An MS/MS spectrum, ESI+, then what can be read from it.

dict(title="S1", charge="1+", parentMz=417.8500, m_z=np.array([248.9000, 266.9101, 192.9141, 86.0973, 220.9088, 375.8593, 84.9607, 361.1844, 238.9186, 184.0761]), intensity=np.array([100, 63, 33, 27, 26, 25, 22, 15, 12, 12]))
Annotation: Reads as inorganic or metal-containing ion. Estimated probability 0.80. Retention time: 0.9 min.

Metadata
Acquired on: Q Exactive
Preparation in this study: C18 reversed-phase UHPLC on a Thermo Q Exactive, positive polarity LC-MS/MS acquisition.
Run type: pooled QC
Method: C18 RP-UHPLC, positive mode, Q Exactive
Title: ONR HumanStudy
Accession: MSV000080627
